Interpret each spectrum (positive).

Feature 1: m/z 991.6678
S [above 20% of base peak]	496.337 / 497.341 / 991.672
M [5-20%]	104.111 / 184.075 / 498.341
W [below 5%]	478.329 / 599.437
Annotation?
Ion formula probably C48H101N2O14P2+. Confidence 0.82. Retention 6.6 min.

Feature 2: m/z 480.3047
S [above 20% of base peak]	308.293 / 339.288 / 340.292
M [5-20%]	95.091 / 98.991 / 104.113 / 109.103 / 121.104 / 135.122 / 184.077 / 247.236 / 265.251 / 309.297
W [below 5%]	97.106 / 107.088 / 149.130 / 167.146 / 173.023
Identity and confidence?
Composition C23H47NO7P+; not identified further. Class: Glycerophospholipids. A better scan would help confirm this. Confidence 0.97. Retention 6.7 min.
Annotated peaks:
109.103 C8H13+
265.251 C18H33O+
339.288 C21H39O3+

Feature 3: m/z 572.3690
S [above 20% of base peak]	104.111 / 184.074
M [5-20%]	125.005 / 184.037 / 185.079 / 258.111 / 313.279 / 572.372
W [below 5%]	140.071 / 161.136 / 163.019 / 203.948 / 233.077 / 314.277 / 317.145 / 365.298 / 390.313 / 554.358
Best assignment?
Tentatively the lipid LPC 22:4 (C30H54NO7P, [M+H]+). A better scan would help confirm this. Confidence 0.67. Retention 6.8 min.
Annotated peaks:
184.037 C4H11NO5P+
572.372 C30H55NO7P+ precursor

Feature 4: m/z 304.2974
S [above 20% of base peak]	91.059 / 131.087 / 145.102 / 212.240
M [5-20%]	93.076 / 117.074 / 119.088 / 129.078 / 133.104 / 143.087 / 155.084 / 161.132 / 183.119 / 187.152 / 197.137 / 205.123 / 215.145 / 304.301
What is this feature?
Composition C21H38N+; not identified further. Some main peaks are unassigned, so the spectrum may be mixed. Retention 7.0 min.

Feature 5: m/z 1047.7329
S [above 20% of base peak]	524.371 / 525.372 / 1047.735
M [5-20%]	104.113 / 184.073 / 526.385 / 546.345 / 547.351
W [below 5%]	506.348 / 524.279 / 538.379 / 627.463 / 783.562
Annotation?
Composition C52H109N2O14P2+; not identified further. Some main peaks are unassigned, so the spectrum may be mixed. Retention 7.2 min.

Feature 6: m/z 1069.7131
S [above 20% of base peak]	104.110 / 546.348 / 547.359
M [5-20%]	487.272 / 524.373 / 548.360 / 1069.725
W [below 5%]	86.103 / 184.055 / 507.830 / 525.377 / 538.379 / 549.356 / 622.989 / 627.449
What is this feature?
Composition C52H108N2NaO14P2+; not identified further. Another ion of the same compound would help confirm this. Some main peaks are unassigned, so the spectrum may be mixed. Retention 7.2 min.

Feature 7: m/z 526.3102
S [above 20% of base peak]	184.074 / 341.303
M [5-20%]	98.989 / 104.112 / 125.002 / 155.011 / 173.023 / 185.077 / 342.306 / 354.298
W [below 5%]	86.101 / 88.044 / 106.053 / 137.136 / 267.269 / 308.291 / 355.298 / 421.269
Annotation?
Tentatively the lipid LPS 18:0 (C24H48NO9P, [M+H]+). Confidence 0.58. Retention 7.4 min.
Annotated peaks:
155.011 C3H8O5P+
341.303 C21H41O3+

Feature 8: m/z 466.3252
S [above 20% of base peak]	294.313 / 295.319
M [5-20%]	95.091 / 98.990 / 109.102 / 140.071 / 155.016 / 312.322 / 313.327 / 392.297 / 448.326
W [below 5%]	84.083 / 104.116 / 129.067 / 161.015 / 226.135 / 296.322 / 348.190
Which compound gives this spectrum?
Ion formula probably C23H49NO6P+. Another ion of the same compound would help confirm this. Retention 7.4 min.

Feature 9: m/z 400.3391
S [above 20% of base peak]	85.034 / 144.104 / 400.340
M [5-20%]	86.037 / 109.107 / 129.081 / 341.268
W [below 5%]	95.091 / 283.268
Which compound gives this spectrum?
Composition C23H46NO4+; not identified further. A better scan would help confirm this. Some main peaks are unassigned, so the spectrum may be mixed. Retention 7.5 min.

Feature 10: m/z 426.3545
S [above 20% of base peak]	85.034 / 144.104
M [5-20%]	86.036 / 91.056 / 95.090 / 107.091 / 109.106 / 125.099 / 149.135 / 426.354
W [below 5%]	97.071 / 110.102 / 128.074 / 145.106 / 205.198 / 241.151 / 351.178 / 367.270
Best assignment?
Composition C25H48NO4+; not identified further. Some main peaks are unassigned, so the spectrum may be mixed. Retention 7.6 min.

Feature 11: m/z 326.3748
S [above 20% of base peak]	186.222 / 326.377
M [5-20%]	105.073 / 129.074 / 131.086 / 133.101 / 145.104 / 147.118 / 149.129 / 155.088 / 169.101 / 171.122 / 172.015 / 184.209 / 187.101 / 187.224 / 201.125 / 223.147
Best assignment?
Tentatively Didecyl-dimethylammonium, CCCCCCCCCC[N+](C)(C)CCCCCCCCCC or a related isomer (C22H48N, [M]+). Class: Organonitrogen compounds. Confidence 0.58. Retention 8.2 min.
Annotated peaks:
186.222 C12H28N+
326.377 C22H48N+ precursor
Candidates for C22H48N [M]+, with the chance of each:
Didecyl-dimethylammonium, CCCCCCCCCC[N+](C)(C)CCCCCCCCCC, p=0.34
not listed, p=0.66

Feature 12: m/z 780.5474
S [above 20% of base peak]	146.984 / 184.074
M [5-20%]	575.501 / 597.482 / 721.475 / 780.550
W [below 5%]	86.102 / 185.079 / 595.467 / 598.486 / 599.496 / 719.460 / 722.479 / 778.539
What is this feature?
Ion formula probably C42H80NNaO8P+. Class: Glycerophospholipids. Confidence 0.62. Retention 8.4 min.
Annotated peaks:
146.984 C4H4O4P+
721.475 C39H71NaO8P+ (C3H9N lost)
780.550 C42H80NNaO8P+ precursor

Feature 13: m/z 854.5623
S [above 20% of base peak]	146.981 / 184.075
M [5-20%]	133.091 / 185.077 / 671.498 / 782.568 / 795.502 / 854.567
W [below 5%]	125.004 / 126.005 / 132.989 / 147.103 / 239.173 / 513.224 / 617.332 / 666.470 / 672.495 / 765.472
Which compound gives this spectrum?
Ion formula probably C48H82NNaO8P+. Another ion of the same compound would help confirm this. Confidence 0.63. Retention 8.4 min.
Annotated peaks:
146.981 C2H5NaO4P+
854.567 C48H82NNaO8P+ precursor

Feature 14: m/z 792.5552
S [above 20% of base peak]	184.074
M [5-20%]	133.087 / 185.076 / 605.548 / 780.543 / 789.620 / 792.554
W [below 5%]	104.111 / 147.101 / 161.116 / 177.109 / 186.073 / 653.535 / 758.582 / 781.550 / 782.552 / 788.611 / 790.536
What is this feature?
Ion formula probably C45H79NO8P+. Retention 8.8 min.

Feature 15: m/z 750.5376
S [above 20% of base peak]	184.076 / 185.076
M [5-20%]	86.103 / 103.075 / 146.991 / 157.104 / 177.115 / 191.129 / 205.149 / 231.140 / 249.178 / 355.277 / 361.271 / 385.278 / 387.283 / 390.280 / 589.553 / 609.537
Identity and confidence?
Ion formula probably C43H77NO7P+. Class: Glycerophospholipids. Confidence 0.76. Retention 8.8 min.
Annotated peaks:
103.075 C5H11O2+
191.129 C9H19O4+
361.271 C23H37O3+
589.553 C39H73O3+
609.537 C38H74O3P+

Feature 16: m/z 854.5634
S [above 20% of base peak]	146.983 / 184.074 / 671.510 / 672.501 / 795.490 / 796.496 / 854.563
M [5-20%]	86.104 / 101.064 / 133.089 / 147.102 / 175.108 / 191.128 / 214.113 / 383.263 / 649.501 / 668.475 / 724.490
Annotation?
Tentatively the lipid PC 42:10 (C50H80NO8P, [M+H]+). Confidence 0.59. Retention 8.9 min.
Annotated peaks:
147.102 C7H15O3+
191.128 C9H19O4+
796.496 C46H71NO8P+ (C4H10 lost)
854.563 C50H81NO8P+ precursor

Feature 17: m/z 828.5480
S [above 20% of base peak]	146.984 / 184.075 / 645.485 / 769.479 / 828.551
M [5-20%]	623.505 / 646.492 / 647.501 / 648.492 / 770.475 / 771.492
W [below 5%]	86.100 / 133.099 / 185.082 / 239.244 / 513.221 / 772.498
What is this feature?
Ion formula probably C46H80NNaO8P+. Class: Glycerophospholipids. Confidence 0.89. Retention 9.2 min.
Annotated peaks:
146.984 C4H4O4P+
185.082 C9H13O4+
769.479 C43H71NaO8P+ (C3H9N lost)
770.475 C42H70NNaO8P+ (C4H10 lost)
771.492 C43H73NaO8P+ (C3H7N lost)
828.551 C46H80NNaO8P+ precursor

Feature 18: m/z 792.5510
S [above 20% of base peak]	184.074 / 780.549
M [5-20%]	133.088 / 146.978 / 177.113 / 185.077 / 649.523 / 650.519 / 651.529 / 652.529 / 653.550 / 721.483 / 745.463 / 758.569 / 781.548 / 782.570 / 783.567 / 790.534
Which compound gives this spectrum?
Ion formula probably C45H79NO8P+. Class: Glycerophospholipids. Confidence 0.88. Retention 9.7 min.
Annotated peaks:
649.523 C43H69O4+
653.550 C43H73O4+
721.483 C41H70O8P+ (C4H9N lost)

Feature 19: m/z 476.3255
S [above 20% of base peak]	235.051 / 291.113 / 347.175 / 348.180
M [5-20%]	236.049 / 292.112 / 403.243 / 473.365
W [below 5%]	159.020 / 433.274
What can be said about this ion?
Tentatively bis(2,4-ditert-butylphenyl) hydrogen phosphite, CC(C)(C)c1ccc(OP(O)Oc2ccc(C(C)(C)C)cc2C(C)(C)C)c(C(C)(C)C)c1 (C28H43O3P, [M+NH4]+). Class: Benzene and substituted derivatives. Confidence 0.57. Retention 9.7 min.
Annotated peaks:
159.020 C6H8O3P+
235.051 C12H12O3P+
291.113 C16H20O3P+
292.112 C15H19NO3P+
347.175 C20H28O3P+
403.243 C24H36O3P+ (C4H11N lost)
Candidates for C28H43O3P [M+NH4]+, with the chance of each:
bis(2,4-ditert-butylphenyl) hydrogen phosphite, CC(C)(C)c1ccc(OP(O)Oc2ccc(C(C)(C)C)cc2C(C)(C)C)c(C(C)(C)C)c1, p=0.57
not listed, p=0.43

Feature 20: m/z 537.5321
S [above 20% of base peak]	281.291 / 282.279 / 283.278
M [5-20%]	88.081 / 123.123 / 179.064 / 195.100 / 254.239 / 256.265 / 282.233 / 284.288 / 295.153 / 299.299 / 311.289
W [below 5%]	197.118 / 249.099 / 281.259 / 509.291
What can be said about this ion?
Ion formula probably C34H69N2O2+. A better scan would help confirm this. Confidence 0.73. Retention 10.0 min.
Annotated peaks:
256.265 C16H34NO+
281.259 C17H33N2O+
282.279 C18H36NO+
Candidates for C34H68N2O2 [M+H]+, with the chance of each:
N-[2-(hexadecanoylamino)ethyl]hexadecanamide, CCCCCCCCCCCCCCCC(=O)NCCNC(=O)CCCCCCCCCCCCCCC, p=0.25
not listed, p=0.75

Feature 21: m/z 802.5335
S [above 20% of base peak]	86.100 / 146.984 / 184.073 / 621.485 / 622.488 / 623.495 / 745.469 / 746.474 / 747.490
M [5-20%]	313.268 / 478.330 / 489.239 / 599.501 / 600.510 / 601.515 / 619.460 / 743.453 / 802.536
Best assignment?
Tentatively the lipid PC 38:7;O (C46H78NO9P, [M+H-H2O]+). Confidence 0.66. Retention 10.1 min.
Annotated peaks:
146.984 C4H4O4P+
489.239 C27H38O6P+
600.510 C35H71NO4P+
745.469 C42H68NO8P+•
747.490 C42H70NO8P+•
802.536 C46H77NO8P+ precursor

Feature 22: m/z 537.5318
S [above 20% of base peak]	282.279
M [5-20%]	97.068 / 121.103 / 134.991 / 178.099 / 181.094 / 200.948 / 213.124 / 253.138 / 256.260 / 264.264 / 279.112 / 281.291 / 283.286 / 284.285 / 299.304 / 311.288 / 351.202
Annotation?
Ion formula probably C34H69N2O2+. Confidence 0.76. Retention 10.5 min.
Annotated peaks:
282.279 C18H36NO+
299.304 C18H39N2O+
Candidates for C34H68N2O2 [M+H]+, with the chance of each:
N-[2-(hexadecanoylamino)ethyl]hexadecanamide, CCCCCCCCCCCCCCCC(=O)NCCNC(=O)CCCCCCCCCCCCCCC, p=0.39
2-hexyl-N-[2-(2-hexyldecanoylamino)ethyl]decanamide, CCCCCCCCC(CCCCCC)C(=O)NCCNC(=O)C(CCCCCC)CCCCCCCC, p=0.04
not listed, p=0.57

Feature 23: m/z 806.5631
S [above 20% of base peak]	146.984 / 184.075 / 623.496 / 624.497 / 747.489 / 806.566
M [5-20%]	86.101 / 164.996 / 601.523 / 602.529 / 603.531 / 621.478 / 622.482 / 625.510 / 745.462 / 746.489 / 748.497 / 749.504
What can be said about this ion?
Ion formula probably C44H82NNaO8P+. Class: Glycerophospholipids. Confidence 0.74. Retention 11.2 min.
Annotated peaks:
146.984 C4H4O4P+
747.489 C41H73NaO8P+ (C3H9N lost)
748.497 C41H74NaO8P+•
806.566 C44H82NNaO8P+ precursor

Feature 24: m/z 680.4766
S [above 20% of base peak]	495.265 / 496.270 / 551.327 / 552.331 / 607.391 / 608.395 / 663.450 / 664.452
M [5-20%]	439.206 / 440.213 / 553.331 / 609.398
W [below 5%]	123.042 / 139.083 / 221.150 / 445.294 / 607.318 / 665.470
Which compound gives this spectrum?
Ion formula probably C42H67NO4P+. Class: Organic phosphoric acids and derivatives. Confidence 0.75. Retention 11.9 min.
Annotated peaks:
439.206 C26H32O4P+
495.265 C30H40O4P+
551.327 C34H48O4P+
607.391 C38H56O4P+ (C4H11N lost)
663.450 C42H64O4P+ (NH3 lost)

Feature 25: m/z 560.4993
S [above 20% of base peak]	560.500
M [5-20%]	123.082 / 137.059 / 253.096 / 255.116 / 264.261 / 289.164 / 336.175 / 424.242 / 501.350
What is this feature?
Composition C34H67NNaO3+; not identified further. Another ion of the same compound would help confirm this. Retention 12.0 min.

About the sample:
Organism: Mus musculus
Mass spectrometer: maXis 4G
Material: esophagus
Extract: methanol-water (7:3)
Treatment: PLT bile acid gavage
Title: Bile acids gavage experiment
Keywords: bile acids, mice
Accession: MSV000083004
